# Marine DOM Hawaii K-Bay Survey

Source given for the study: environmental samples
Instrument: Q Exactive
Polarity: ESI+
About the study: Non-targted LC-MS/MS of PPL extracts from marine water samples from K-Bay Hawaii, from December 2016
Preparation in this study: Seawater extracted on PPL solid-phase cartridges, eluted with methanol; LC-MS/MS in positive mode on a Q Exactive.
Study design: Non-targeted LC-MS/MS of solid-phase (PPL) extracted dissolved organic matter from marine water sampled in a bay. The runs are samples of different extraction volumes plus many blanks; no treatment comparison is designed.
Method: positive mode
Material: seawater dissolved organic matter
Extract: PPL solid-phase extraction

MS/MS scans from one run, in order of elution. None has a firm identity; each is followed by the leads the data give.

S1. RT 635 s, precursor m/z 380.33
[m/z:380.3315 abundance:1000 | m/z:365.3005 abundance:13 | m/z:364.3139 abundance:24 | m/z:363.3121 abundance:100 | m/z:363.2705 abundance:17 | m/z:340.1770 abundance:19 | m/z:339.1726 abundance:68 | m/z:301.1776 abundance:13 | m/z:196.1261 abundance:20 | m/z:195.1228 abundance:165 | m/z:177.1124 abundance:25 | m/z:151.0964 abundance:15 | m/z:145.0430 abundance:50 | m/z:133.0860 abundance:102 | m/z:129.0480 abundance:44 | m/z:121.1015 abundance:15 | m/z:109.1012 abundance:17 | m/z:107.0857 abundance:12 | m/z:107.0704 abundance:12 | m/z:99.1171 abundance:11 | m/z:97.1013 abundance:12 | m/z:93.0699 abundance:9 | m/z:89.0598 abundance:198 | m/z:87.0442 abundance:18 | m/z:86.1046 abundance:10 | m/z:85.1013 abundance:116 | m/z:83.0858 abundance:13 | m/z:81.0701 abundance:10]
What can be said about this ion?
Small ions: 121.1015 C9H13+, 109.1012 C8H13+, 107.0857 C8H11+, 107.0704 C4H11O3+, 99.1171 C7H15+, 97.1013 C7H13+, 89.0598 C4H9O2+, 87.0442 C4H7O2+, 85.1013 C6H13+, 83.0858 C6H11+, 81.0701 C6H9+. Commonly read as 89.0598 (polyethylene glycol unit), though other structures fit. No confident formula. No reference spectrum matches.

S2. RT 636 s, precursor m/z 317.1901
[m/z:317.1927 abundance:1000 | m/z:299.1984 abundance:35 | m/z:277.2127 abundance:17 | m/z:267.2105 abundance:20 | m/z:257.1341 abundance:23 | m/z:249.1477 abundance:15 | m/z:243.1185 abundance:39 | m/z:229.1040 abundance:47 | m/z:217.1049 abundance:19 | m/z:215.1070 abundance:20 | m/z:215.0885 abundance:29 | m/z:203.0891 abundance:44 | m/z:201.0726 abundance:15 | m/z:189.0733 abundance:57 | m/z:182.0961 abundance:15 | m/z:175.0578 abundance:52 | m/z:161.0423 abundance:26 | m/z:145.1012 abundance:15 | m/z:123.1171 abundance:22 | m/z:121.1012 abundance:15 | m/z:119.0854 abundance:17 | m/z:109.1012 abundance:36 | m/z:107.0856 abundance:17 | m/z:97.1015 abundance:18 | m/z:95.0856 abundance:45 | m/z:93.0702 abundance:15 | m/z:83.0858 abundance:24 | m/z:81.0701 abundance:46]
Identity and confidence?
Small ions: 145.1012 C11H13+, 123.1171 C9H15+, 121.1012 C9H13+, 109.1012 C8H13+, 107.0856 C8H11+, 97.1015 C7H13+, 95.0856 C7H11+, 93.0702 C7H9+, 83.0858 C6H11+, 81.0701 C6H9+. No confident formula. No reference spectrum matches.

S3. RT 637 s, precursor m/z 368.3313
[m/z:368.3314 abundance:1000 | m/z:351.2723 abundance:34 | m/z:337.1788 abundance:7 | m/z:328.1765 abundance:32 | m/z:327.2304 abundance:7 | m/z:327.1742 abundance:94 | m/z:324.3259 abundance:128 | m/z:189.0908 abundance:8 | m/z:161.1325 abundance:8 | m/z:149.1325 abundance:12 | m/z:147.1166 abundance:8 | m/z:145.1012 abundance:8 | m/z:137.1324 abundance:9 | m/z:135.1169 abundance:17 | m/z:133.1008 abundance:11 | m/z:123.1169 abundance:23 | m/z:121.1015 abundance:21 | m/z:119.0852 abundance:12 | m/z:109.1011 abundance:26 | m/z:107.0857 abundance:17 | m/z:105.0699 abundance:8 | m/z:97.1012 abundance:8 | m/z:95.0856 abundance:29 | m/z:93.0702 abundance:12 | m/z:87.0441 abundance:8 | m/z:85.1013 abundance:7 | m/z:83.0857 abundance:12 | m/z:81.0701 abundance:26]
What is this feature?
Small ions: 161.1325 C12H17+, 149.1325 C11H17+, 145.1012 C11H13+, 137.1324 C10H17+, 135.1169 C10H15+, 123.1169 C9H15+, 121.1015 C9H13+, 107.0857 C8H11+, 105.0699 C8H9+, 97.1012 C7H13+, 95.0856 C7H11+, 93.0702 C7H9+, 87.0441 C4H7O2+, 85.1013 C6H13+, 83.0857 C6H11+, 81.0701 C6H9+. No confident formula. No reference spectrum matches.
